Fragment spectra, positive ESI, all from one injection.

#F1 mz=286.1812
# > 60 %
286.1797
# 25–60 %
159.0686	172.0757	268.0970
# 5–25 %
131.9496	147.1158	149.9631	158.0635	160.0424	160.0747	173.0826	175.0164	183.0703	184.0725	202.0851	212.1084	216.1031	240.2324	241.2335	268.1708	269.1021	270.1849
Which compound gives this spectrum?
Ion formula probably C18H24NO2+. This scan alone may not settle the call. Retention 300 s.

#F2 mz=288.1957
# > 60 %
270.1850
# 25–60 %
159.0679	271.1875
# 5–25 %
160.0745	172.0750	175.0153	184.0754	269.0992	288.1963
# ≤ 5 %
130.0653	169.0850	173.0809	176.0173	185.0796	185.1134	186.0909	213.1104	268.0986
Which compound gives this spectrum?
The ion is C18H26NO2+. This scan alone may not settle the call. (p = 0.91). Retention 305 s.

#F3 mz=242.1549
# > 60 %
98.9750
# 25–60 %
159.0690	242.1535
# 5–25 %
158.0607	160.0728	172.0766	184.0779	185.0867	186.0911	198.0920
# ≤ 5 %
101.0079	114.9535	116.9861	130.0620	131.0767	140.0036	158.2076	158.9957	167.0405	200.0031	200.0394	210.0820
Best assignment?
The ion is C16H20NO+. This scan alone may not settle the call. Much of the strong signal is not assigned to this ion. Retention 309 s.

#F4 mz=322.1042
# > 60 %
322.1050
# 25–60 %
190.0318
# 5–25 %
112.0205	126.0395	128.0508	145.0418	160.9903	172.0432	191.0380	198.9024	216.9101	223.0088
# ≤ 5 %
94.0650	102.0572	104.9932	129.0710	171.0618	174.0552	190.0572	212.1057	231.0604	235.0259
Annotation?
The ion is C17H17NNaO4+. This ion alone may not settle the call. Retention 310 s.

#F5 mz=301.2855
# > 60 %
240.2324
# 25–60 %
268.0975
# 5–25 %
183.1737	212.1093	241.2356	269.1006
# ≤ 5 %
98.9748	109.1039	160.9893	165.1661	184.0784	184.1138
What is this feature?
Likely formula C17H36N2O2 ([M+H]+, ion C17H37N2O2+). This scan alone may not settle the call. (p = 0.86). Retention 311 s.
Possible structures (probability): 30% lauramidopropyl dimethylamine oxide, CCCCCCCCCCCC(=O)NCCC[N+](C)(C)[O-] as [M+H]+; 4% 3-(dodecanoylamino)propyl-hydroxy-dimethylazanium, CCCCCCCCCCCC(=O)NCCC[N+](C)(C)O as [M]+; 66% none of these

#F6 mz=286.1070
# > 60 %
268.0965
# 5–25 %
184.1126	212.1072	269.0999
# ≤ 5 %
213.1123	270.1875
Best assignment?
Assigned ions: 268.0965 C16H14NO3+, 212.1072 C14H14NO+, 184.1126 C13H14N+. Likely Coumarin 343, O=C(O)c1cc2cc3c4c(c2oc1=O)CCCN4CCC3 (C16H15NO4, [M+H]+). (p = 0.82). Retention 312 s.
Possible structures for C16H15NO4 [M+H]+ (probability): 82% Coumarin 343, O=C(O)c1cc2cc3c4c(c2oc1=O)CCCN4CCC3; 18% none of these

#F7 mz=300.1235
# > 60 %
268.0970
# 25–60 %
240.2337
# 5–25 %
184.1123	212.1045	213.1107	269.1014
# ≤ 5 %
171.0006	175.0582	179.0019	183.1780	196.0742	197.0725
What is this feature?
Peaks explained: 268.0970 C16H14NO3+, 184.1123 C13H14N+. Likely formula C17H17NO4 ([M+H]+, ion C17H18NO4+). (p = 0.90). Retention 315 s.
Possible structures for C17H17NO4 [M+H]+ (probability): 21% COC(=O)c1cc2cc3c4c(c2oc1=O)CCCN4CCC3 (in silico); 79% none of these

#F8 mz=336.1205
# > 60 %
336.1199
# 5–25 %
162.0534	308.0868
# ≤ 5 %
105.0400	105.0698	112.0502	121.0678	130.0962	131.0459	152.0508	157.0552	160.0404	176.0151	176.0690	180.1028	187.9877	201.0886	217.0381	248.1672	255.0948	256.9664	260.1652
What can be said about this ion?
Ion formula probably C18H19NNaO4+. This scan alone may not settle the call. Retention 331 s.

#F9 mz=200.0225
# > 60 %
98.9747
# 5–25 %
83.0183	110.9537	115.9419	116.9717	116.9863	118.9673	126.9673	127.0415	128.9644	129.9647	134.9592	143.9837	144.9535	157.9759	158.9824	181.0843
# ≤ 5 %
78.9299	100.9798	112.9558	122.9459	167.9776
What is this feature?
Likely inorganic or metal-containing ion. (p = 0.65). Retention 334 s.

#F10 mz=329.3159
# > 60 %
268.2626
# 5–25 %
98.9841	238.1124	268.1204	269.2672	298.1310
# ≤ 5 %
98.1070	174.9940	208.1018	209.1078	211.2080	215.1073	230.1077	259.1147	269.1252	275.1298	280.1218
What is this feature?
[M+H]+ of C19H40N2O2; a weak lead is N,N-dimethyl-3-(tetradecanoylamino)propan-1-amine oxide, CCCCCCCCCCCCCC(=O)NCCC[N+](C)(C)[O-] or something close to it. (p = 0.53). Retention 335 s.
Possible structures for C19H40N2O2 [M+H]+ (probability): 53% N,N-dimethyl-3-(tetradecanoylamino)propan-1-amine oxide, CCCCCCCCCCCCCC(=O)NCCC[N+](C)(C)[O-]; 47% none of these

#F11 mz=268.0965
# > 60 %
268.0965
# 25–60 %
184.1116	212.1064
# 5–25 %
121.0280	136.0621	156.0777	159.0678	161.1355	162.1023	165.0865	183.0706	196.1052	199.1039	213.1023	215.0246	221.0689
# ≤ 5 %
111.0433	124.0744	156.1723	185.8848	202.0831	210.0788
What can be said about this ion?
Fragments: 212.1064 C14H14NO+, 184.1116 C13H14N+, 121.0280 C7H5O2+, 111.0433 C6H7O2+. Likely formula C16H13NO3 ([M+H]+, ion C16H14NO3+). (p = 0.82). Retention 339 s.
Possible structures (probability): 11% Coumarin 343, O=C(O)c1cc2cc3c4c(c2oc1=O)CCCN4CCC3 as [M+H-H2O]+; 5% COc1cccc(-c2cc(=O)c3ccccc3o2)c1N as [M+H]+; 84% none of these

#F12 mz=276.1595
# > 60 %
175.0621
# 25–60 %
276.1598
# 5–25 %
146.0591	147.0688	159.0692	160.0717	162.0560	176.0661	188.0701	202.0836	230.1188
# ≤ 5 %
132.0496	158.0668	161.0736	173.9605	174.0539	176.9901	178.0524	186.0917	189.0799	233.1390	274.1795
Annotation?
Likely formula C16H21NO3 ([M+H]+, ion C16H22NO3+). This scan alone may not settle the call. (p = 0.75). Retention 344 s.

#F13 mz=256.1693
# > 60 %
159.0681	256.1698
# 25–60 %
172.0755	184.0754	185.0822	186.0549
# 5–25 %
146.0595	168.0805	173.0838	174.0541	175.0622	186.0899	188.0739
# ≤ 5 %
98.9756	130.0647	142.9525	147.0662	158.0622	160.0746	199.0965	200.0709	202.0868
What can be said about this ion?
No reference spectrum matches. Tentative formulas, best first: C17H22NO+ 0.95. The first would be C17H21NO as [M+H]+. If C17H22NO+: assigned ions: 184.0754 C12H10NO+, 172.0755 C11H10NO+. Retention 351 s.

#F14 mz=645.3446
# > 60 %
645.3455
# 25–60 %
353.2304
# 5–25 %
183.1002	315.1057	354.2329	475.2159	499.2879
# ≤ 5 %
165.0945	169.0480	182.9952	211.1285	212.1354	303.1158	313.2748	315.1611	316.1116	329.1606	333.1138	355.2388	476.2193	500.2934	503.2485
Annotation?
Main product ions: 503.2485 C24H39O11+, 333.1138 C12H22NaO9+, 183.1002 C10H15O3+. Likely formula C30H54O13 ([M+Na]+, ion C30H54NaO13+). (p = 0.79). Retention 367 s.
Possible structures for C30H54O13 [M+Na]+ (probability): 39% CCCCCCCC(CC(=O)O)OC(=O)CC(CCCCC)OC1OC(C)C(O)C(O)C1OC1OC(C)C(O)C(O)C1O; 5% CCCCCCCC(CC(=O)OC(CCCCC)CC(=O)O)OC1OC(C)C(O)C(O)C1OC1OC(C)C(O)C(O)C1O; 56% none of these

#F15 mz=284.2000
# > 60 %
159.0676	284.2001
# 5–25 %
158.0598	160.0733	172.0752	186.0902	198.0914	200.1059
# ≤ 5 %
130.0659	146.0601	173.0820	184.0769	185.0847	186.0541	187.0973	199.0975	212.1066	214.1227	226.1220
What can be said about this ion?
Likely formula C19H25NO ([M+H]+, ion C19H26NO+). (p = 0.89). Retention 375 s.
Possible structures for C19H25NO [M+H]+ (probability): 10% CCCCCCCC=CCc1cc(=O)c2ccccc2[nH]1 (in silico); 90% none of these

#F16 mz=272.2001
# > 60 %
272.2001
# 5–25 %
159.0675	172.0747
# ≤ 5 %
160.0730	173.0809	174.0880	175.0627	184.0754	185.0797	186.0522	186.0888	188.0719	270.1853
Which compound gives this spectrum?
[M+H]+ of C18H25NO; probably 2-Nonylquinolin-4(1h)-One, CCCCCCCCCc1cc(=O)c2ccccc2[nH]1 or a near isomer. (p = 0.82). Retention 376 s.
Possible structures for C18H25NO [M+H]+ (probability): 32% 2-Nonylquinolin-4(1h)-One, CCCCCCCCCc1cc(=O)c2ccccc2[nH]1; 4% 3-methyl-2-octyl-1H-quinolin-4-one, CCCCCCCCc1[nH]c2ccccc2c(=O)c1C; 64% none of these

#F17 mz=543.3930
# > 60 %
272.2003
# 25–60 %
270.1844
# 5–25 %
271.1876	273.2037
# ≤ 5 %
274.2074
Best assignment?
Peaks explained: 272.2003 C18H26NO+, 270.1844 C18H24NO+. Ion formula probably C36H51N2O2+. (p = 0.82). Retention 382 s.

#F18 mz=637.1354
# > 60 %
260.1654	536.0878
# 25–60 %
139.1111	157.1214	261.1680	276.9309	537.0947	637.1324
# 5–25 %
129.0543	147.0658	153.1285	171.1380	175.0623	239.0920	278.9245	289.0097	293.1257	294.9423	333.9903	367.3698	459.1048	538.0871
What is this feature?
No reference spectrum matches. Formula: undetermined. Fragments with one fitting formula: 171.1380 C10H19O2+, 129.0543 C6H9O3+. Retention 384 s.

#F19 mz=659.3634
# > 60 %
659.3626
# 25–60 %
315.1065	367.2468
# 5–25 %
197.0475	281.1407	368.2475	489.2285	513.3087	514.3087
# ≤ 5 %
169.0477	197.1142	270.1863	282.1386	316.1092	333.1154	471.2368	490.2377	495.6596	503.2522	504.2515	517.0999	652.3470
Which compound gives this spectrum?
Likely formula C31H56O13 ([M+Na]+, ion C31H56NaO13+). This scan alone may not settle the call. (p = 0.89). Retention 385 s.

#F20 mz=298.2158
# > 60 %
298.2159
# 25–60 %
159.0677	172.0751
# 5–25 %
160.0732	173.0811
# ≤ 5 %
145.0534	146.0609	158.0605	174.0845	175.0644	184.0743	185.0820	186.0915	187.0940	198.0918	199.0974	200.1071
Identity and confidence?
[M+H]+ of C20H27NO; a weak lead is CCCCCCCCC=CCc1cc(=O)c2ccccc2[nH]1 or something close to it. (p = 0.53). Retention 397 s.
Possible structures for C20H27NO [M+H]+ (probability): 53% CCCCCCCCC=CCc1cc(=O)c2ccccc2[nH]1; 6% 2-[(E)-dec-1-enyl]-1-methylquinolin-4-one, CCCCCCCCC=Cc1cc(=O)c2ccccc2n1C; 4% 2-octyl-1-prop-1-enylquinolin-4-one, CC=Cn1c(CCCCCCCC)cc(=O)c2ccccc21; 37% none of these

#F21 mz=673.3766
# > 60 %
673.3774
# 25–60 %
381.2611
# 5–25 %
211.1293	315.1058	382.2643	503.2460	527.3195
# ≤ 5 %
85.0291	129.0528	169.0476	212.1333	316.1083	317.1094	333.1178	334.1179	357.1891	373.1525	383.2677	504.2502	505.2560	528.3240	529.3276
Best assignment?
Peaks explained: 333.1178 C14H21O9+, 211.1293 C10H20NaO3+, 169.0476 C6H10NaO4+. [M+Na]+ of C32H58O13; a weak lead is Rha-Rha-C10-C10, CCCCCCCC(CC(=O)O)OC(=O)CC(CCCCCCC)OC1OC(C)C(O)C(O)C1OC1OC(C)C(O)C(O)C1O or something close to it. Class: Fatty Acyls. (p = 0.67). Retention 403 s.
Possible structures for C32H58O13 [M+Na]+ (probability): 67% Rha-Rha-C10-C10, CCCCCCCC(CC(=O)O)OC(=O)CC(CCCCCCC)OC1OC(C)C(O)C(O)C1OC1OC(C)C(O)C(O)C1O; 6% CCCCCCCC(CC(=O)O)OC(=O)CC(CCCCCCC)OC1OC(C)C(O)C(OC2OC(C)C(O)C(O)C2O)C1O; 5% CCCCCCCC(CC(=O)O)OC(=O)CC(CCCCCCC)OC1(OC2OC(C)C(O)C(O)C2O)COC(C)C(O)C1O; 4% CCCCCC(C)C(CC(=O)O)OC(=O)CC(OC1OC(C)C(O)C(O)C1OC1OC(C)C(O)C(O)C1O)C(C)CCCCC; 18% none of these

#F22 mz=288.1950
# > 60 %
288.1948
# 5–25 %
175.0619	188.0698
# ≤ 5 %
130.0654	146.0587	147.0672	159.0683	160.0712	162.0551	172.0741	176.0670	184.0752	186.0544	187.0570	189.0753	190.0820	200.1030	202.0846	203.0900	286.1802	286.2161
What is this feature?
The ion is C18H26NO2+. This scan alone may not settle the call. (p = 0.95). Retention 406 s.

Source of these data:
Organism or sample type: Pseudomonas aeruginosa
Mass spectrometer: impact
Strain: PAO1
Medium: LB
Time: 72 h
Setting: static 24-well plate, 37 C
Title: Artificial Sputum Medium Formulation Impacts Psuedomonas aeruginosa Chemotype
